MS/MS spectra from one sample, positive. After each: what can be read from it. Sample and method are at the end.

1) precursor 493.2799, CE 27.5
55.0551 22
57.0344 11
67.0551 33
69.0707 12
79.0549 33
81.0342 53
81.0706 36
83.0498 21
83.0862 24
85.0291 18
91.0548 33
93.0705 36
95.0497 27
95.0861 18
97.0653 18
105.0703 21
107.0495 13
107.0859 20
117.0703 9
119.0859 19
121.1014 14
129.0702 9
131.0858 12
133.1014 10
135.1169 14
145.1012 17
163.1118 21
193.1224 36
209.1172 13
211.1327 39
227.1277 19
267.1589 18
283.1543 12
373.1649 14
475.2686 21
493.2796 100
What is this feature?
Best ion formula, uncertain: C27H41O8+.
Assigned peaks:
55.0551: C4H7+
57.0344: C3H5O+
67.0551: C5H7+
69.0707: C5H9+
79.0549: C6H7+
81.0342: C5H5O+
81.0706: C6H9+
83.0498: C5H7O+
83.0862: C6H11+
85.0291: C4H5O2+
91.0548: C7H7+
93.0705: C7H9+
95.0497: C6H7O+
95.0861: C7H11+
97.0653: C6H9O+
105.0703: C8H9+
107.0495: C7H7O+
107.0859: C8H11+
117.0703: C9H9+
119.0859: C9H11+
121.1014: C9H13+
129.0702: C10H9+
131.0858: C10H11+
133.1014: C10H13+
135.1169: C10H15+
145.1012: C11H13+
163.1118: C11H15O+
193.1224: C12H17O2+
209.1172: C12H17O3+
211.1327: C12H19O3+
227.1277: C12H19O4+
267.1589: C15H23O4+
283.1543: C15H23O5+
475.2686: C27H39O7+ loss of H2O
493.2796: precursor

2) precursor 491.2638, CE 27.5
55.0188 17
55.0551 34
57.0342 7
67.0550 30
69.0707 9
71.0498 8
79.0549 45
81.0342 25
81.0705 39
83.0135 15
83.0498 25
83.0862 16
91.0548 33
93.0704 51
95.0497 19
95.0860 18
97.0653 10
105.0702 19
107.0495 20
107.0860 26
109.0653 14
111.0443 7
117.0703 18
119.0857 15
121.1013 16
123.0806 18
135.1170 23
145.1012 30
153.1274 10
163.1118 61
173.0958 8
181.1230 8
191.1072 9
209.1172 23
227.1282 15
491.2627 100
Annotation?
Formula candidates: C27H39O8+, score 0.75. If C27H39O8+: main product ions: 227.1282 C12H19O4+, 209.1172 C12H17O3+, 191.1072 C12H15O2+, 181.1230 C11H17O2+, 173.0958 C12H13O+, 163.1118 C11H15O+, 153.1274 C10H17O+, 145.1012 C11H13+, 135.1170 C10H15+, 123.0806 C8H11O+, 121.1013 C9H13+, 119.0857 C9H11+, 117.0703 C9H9+, 111.0443 C6H7O2+, 109.0653 C7H9O+, 107.0860 C8H11+, 107.0495 C7H7O+, 105.0702 C8H9+, 97.0653 C6H9O+, 95.0860 C7H11+, 95.0497 C6H7O+, 93.0704 C7H9+, 91.0548 C7H7+, 83.0862 C6H11+, 83.0498 C5H7O+, 83.0135 C4H3O2+, 81.0705 C6H9+, 81.0342 C5H5O+, 79.0549 C6H7+, 71.0498 C4H7O+, 69.0707 C5H9+, 67.0550 C5H7+, 57.0342 C3H5O+, 55.0551 C4H7+, 55.0188 C3H3O+. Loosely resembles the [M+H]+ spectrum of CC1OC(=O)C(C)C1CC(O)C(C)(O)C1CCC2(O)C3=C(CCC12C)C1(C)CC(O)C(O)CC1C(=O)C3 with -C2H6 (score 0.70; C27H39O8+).

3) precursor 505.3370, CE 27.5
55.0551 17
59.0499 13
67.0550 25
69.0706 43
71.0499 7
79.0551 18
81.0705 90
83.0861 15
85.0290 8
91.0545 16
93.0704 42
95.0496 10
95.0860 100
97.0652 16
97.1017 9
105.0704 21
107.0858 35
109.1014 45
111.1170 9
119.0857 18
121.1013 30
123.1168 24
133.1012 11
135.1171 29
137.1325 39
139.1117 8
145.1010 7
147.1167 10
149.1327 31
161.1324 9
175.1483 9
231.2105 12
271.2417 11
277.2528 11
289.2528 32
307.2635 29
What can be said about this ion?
Formula candidates: C26H49O9+, score 0.76. Top candidate: [M+H]+ of C26H48O9. If C26H49O9+: peaks explained: 307.2635 C20H35O2+, 277.2528 C19H33O+, 271.2417 C20H31+, 231.2105 C17H27+, 175.1483 C13H19+, 161.1324 C12H17+, 149.1327 C11H17+, 147.1167 C11H15+, 145.1010 C11H13+, 139.1117 C9H15O+, 137.1325 C10H17+, 135.1171 C10H15+, 133.1012 C10H13+, 123.1168 C9H15+, 121.1013 C9H13+, 119.0857 C9H11+, 111.1170 C8H15+, 109.1014 C8H13+, 107.0858 C8H11+, 105.0704 C8H9+, 97.1017 C7H13+, 97.0652 C6H9O+, 95.0860 C7H11+, 95.0496 C6H7O+, 93.0704 C7H9+, 91.0545 C7H7+, 85.0290 C4H5O2+, 83.0861 C6H11+, 81.0705 C6H9+, 79.0551 C6H7+, 71.0499 C4H7O+, 69.0706 C5H9+, 67.0550 C5H7+, 59.0499 C3H7O+, 55.0551 C4H7+.

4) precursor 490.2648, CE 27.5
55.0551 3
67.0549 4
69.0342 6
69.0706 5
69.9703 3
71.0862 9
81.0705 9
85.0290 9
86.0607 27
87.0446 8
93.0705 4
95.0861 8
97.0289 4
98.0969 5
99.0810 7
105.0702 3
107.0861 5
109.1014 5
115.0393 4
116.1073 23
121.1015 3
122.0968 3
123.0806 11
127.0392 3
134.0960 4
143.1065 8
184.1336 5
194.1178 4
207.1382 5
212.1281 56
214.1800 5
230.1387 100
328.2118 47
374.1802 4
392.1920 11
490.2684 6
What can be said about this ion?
Best ion formula, uncertain: C23H40NO10+.
Assigned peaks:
69.0342: C4H5O+
69.0706: C5H9+
71.0862: C5H11+
81.0705: C6H9+
85.0290: C4H5O2+
86.0607: C4H8NO+
87.0446: C4H7O2+
93.0705: C7H9+
95.0861: C7H11+
98.0969: C6H12N+
99.0810: C6H11O+
107.0861: C8H11+
109.1014: C8H13+
116.1073: C6H14NO+
123.0806: C8H11O+
134.0960: C9H12N+
143.1065: C8H15O2+
184.1336: C10H18NO2+
194.1178: C11H16NO2+
207.1382: C13H19O2+
212.1281: C11H18NO3+
214.1800: C12H24NO2+
230.1387: C11H20NO4+
328.2118: C17H30NO5+ loss of C6H10O5
392.1920: C17H30NO9+ loss of C6H10O
490.2684: precursor

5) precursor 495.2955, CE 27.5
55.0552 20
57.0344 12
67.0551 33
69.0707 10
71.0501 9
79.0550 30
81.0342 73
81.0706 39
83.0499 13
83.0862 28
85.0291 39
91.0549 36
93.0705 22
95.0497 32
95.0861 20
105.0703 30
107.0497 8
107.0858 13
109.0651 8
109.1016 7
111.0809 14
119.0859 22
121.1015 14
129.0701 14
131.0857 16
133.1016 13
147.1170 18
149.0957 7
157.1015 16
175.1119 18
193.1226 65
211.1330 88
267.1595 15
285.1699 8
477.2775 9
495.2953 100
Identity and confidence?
Best ion formula, uncertain: C27H43O8+.
Assigned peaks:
55.0552: C4H7+
57.0344: C3H5O+
67.0551: C5H7+
69.0707: C5H9+
71.0501: C4H7O+
79.0550: C6H7+
81.0342: C5H5O+
81.0706: C6H9+
83.0499: C5H7O+
83.0862: C6H11+
85.0291: C4H5O2+
91.0549: C7H7+
93.0705: C7H9+
95.0497: C6H7O+
95.0861: C7H11+
105.0703: C8H9+
107.0497: C7H7O+
107.0858: C8H11+
109.0651: C7H9O+
109.1016: C8H13+
111.0809: C7H11O+
119.0859: C9H11+
121.1015: C9H13+
129.0701: C10H9+
131.0857: C10H11+
133.1016: C10H13+
147.1170: C11H15+
149.0957: C10H13O+
157.1015: C12H13+
175.1119: C12H15O+
193.1226: C12H17O2+
211.1330: C12H19O3+
267.1595: C15H23O4+
285.1699: C15H25O5+
495.2953: precursor

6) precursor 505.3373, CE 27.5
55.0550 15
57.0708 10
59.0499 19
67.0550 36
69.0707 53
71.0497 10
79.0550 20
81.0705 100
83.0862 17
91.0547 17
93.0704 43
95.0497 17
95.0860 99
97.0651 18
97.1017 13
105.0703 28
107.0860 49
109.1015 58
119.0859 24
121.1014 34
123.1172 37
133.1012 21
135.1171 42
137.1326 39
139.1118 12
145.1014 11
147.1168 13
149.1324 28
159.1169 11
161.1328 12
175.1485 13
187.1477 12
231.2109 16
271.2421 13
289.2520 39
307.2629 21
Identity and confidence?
Formula candidates: C26H49O9+, score 0.66. Top candidate: [M+H]+ of C26H48O9. If C26H49O9+: assigned ions: 307.2629 C20H35O2+, 271.2421 C20H31+, 231.2109 C17H27+, 187.1477 C14H19+, 175.1485 C13H19+, 161.1328 C12H17+, 159.1169 C12H15+, 149.1324 C11H17+, 147.1168 C11H15+, 145.1014 C11H13+, 139.1118 C9H15O+, 137.1326 C10H17+, 135.1171 C10H15+, 133.1012 C10H13+, 123.1172 C9H15+, 121.1014 C9H13+, 119.0859 C9H11+, 109.1015 C8H13+, 107.0860 C8H11+, 105.0703 C8H9+, 97.1017 C7H13+, 97.0651 C6H9O+, 95.0860 C7H11+, 95.0497 C6H7O+, 93.0704 C7H9+, 91.0547 C7H7+, 83.0862 C6H11+, 81.0705 C6H9+, 79.0550 C6H7+, 71.0497 C4H7O+, 69.0707 C5H9+, 67.0550 C5H7+, 59.0499 C3H7O+, 57.0708 C4H9+, 55.0550 C4H7+.

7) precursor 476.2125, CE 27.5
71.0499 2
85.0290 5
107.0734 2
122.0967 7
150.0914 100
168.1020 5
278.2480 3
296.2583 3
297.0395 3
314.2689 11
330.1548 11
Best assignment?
Losses from the precursor: C6H10O4 to 330.1548. Formula candidates: C21H34NO11+, score 0.90. Top candidate: [M+NH4]+ of C21H30O11. If C21H34NO11+: peaks explained: 330.1548 C15H24NO7+, 168.1020 C9H14NO2+, 150.0914 C9H12NO+, 85.0290 C4H5O2+.

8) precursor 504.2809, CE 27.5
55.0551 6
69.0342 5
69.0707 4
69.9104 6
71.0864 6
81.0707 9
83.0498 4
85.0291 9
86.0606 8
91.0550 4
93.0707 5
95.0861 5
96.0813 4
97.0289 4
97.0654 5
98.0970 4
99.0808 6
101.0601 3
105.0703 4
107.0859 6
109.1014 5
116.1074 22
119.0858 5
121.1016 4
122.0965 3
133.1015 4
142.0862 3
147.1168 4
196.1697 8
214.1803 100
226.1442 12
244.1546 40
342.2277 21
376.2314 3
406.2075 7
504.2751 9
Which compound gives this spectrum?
Best ion formula, uncertain: C24H42NO10+.
Assigned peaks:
55.0551: C4H7+
69.0342: C4H5O+
69.0707: C5H9+
71.0864: C5H11+
81.0707: C6H9+
85.0291: C4H5O2+
86.0606: C4H8NO+
93.0707: C7H9+
95.0861: C7H11+
97.0289: C5H5O2+
97.0654: C6H9O+
98.0970: C6H12N+
99.0808: C6H11O+
107.0859: C8H11+
109.1014: C8H13+
116.1074: C6H14NO+
119.0858: C9H11+
147.1168: C11H15+
196.1697: C12H22NO+
214.1803: C12H24NO2+
226.1442: C12H20NO3+
244.1546: C12H22NO4+
342.2277: C18H32NO5+ loss of C6H10O5
406.2075: C18H32NO9+ loss of C6H10O

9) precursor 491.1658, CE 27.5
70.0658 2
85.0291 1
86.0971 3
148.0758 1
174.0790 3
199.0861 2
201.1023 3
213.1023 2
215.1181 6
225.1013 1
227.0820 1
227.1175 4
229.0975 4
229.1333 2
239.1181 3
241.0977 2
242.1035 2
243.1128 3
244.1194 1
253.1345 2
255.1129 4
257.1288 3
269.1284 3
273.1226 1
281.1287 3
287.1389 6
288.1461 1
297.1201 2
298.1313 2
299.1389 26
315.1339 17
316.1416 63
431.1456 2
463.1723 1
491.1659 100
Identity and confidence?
Reads as metal adduct ion.

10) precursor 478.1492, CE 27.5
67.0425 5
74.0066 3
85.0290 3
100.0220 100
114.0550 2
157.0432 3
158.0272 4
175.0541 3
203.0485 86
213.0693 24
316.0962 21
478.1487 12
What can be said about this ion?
Losses from the precursor: C6H10O5 to 316.0962. Formula candidates: C18H28N3O10S+, score 0.61. If C18H28N3O10S+: peaks explained: 316.0962 C12H18N3O5S+, 213.0693 C9H13N2O2S+, 203.0485 C7H11N2O3S+, 100.0220 C4H6NS+.

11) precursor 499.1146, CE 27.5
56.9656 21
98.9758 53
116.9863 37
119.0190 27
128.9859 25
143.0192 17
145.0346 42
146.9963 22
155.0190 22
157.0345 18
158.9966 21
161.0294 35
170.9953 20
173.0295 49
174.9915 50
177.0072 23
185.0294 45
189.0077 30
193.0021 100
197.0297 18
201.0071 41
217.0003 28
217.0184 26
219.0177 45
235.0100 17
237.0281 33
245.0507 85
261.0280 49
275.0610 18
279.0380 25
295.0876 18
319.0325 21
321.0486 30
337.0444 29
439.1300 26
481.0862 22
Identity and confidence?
Formula candidates: C22H24N2NaO8S+, score 0.29.

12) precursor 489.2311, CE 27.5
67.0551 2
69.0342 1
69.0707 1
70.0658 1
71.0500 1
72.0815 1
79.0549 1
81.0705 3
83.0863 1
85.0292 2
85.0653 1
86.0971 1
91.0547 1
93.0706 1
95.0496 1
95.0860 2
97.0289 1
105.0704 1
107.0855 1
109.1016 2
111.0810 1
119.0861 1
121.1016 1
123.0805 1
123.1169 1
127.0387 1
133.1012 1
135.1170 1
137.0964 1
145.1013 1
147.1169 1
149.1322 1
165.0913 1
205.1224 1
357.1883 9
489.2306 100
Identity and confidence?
Losses from the precursor: C5H8O4 to 357.1883. Small ions: 147.1169 C11H15+, 145.1013 C11H13+, 137.0964 C9H13O+, 135.1170 C10H15+, 133.1012 C10H13+, 123.1169 C9H15+, 123.0805 C8H11O+, 121.1016 C9H13+, 119.0861 C9H11+, 111.0810 C7H11O+, 109.1016 C8H13+, 107.0855 C8H11+, 105.0704 C8H9+, 97.0289 C5H5O2+, 95.0860 C7H11+, 95.0496 C6H7O+, 93.0706 C7H9+, 91.0547 C7H7+, 86.0971 C5H12N+, 85.0653 C5H9O+, 85.0292 C4H5O2+, 83.0863 C6H11+, 81.0705 C6H9+, 79.0549 C6H7+, 72.0815 C4H10N+, 71.0500 C4H7O+, 70.0658 C4H8N+, 69.0342 C4H5O+.

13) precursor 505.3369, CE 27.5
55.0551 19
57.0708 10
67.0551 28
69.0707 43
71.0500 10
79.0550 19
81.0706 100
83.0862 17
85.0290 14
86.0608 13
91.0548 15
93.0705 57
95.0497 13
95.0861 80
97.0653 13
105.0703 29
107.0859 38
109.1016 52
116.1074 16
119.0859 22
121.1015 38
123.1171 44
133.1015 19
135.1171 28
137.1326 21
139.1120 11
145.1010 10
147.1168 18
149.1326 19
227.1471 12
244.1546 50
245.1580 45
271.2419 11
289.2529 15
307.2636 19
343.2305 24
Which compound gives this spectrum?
Small ions: 149.1326 C11H17+, 147.1168 C11H15+, 145.1010 C11H13+, 139.1120 C9H15O+, 137.1326 C10H17+, 135.1171 C10H15+, 133.1015 C10H13+, 123.1171 C9H15+, 121.1015 C9H13+, 119.0859 C9H11+, 116.1074 C6H14NO+, 109.1016 C8H13+, 107.0859 C8H11+, 105.0703 C8H9+, 97.0653 C6H9O+, 95.0861 C7H11+, 95.0497 C6H7O+, 93.0705 C7H9+, 91.0548 C7H7+, 86.0608 C4H8NO+, 85.0290 C4H5O2+, 83.0862 C6H11+, 81.0706 C6H9+, 79.0550 C6H7+, 69.0707 C5H9+. Possible markers: 91.0548 (benzyl or tropylium).

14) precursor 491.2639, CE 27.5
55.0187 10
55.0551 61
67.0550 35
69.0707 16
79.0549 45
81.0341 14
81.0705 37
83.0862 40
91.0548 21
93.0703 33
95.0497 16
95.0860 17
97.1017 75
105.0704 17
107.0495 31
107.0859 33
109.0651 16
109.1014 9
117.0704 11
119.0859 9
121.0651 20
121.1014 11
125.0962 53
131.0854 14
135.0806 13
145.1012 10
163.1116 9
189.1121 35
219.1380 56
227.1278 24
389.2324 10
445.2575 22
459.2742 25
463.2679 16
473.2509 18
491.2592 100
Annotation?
Small ions: 145.1012 C11H13+, 135.0806 C9H11O+, 131.0854 C10H11+, 125.0962 C8H13O+, 121.1014 C9H13+, 121.0651 C8H9O+, 119.0859 C9H11+, 117.0704 C9H9+, 109.1014 C8H13+, 109.0651 C7H9O+, 107.0859 C8H11+, 107.0495 C7H7O+, 105.0704 C8H9+, 97.1017 C7H13+, 95.0860 C7H11+, 95.0497 C6H7O+, 93.0703 C7H9+, 91.0548 C7H7+, 83.0862 C6H11+, 81.0705 C6H9+, 81.0341 C5H5O+, 79.0549 C6H7+, 69.0707 C5H9+, 67.0550 C5H7+. Possible markers: 91.0548 (benzyl or tropylium).

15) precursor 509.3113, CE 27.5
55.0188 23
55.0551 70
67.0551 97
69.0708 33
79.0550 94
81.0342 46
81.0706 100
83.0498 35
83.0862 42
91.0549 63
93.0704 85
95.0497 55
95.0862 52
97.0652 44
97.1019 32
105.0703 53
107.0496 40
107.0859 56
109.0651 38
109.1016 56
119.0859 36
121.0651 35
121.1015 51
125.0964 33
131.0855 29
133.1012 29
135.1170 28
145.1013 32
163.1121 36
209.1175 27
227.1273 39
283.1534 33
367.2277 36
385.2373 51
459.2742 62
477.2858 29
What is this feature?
Best ion formula, uncertain: C28H45O8+.
Assigned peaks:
55.0188: C3H3O+
55.0551: C4H7+
67.0551: C5H7+
69.0708: C5H9+
79.0550: C6H7+
81.0342: C5H5O+
81.0706: C6H9+
83.0498: C5H7O+
83.0862: C6H11+
91.0549: C7H7+
93.0704: C7H9+
95.0497: C6H7O+
95.0862: C7H11+
97.0652: C6H9O+
97.1019: C7H13+
105.0703: C8H9+
107.0496: C7H7O+
107.0859: C8H11+
109.0651: C7H9O+
109.1016: C8H13+
119.0859: C9H11+
121.0651: C8H9O+
121.1015: C9H13+
125.0964: C8H13O+
131.0855: C10H11+
133.1012: C10H13+
135.1170: C10H15+
145.1013: C11H13+
163.1121: C11H15O+
209.1175: C12H17O3+
459.2742: C27H39O6+ loss of CH6O2
477.2858: C27H41O7+ loss of CH4O

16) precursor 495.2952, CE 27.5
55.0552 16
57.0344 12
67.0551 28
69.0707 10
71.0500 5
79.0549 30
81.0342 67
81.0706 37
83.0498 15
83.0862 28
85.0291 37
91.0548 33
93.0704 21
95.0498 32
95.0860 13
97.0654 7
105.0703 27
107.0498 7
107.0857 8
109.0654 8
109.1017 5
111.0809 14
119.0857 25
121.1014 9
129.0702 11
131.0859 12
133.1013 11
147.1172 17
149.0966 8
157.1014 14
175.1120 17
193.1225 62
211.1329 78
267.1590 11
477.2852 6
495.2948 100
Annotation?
Best ion formula, uncertain: C27H43O8+.
Assigned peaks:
55.0552: C4H7+
57.0344: C3H5O+
67.0551: C5H7+
69.0707: C5H9+
71.0500: C4H7O+
79.0549: C6H7+
81.0342: C5H5O+
81.0706: C6H9+
83.0498: C5H7O+
83.0862: C6H11+
85.0291: C4H5O2+
91.0548: C7H7+
93.0704: C7H9+
95.0498: C6H7O+
95.0860: C7H11+
97.0654: C6H9O+
105.0703: C8H9+
107.0498: C7H7O+
107.0857: C8H11+
109.0654: C7H9O+
109.1017: C8H13+
111.0809: C7H11O+
119.0857: C9H11+
121.1014: C9H13+
129.0702: C10H9+
131.0859: C10H11+
133.1013: C10H13+
147.1172: C11H15+
149.0966: C10H13O+
157.1014: C12H13+
175.1120: C12H15O+
193.1225: C12H17O2+
211.1329: C12H19O3+
267.1590: C15H23O4+
477.2852: C27H41O7+ loss of H2O
495.2948: precursor

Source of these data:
Organism listed for the study: Causonis japonica
MS platform: Q Exactive
Data set: Reference metabolome of Causonis japonica, several tissues, redundant spectra removed
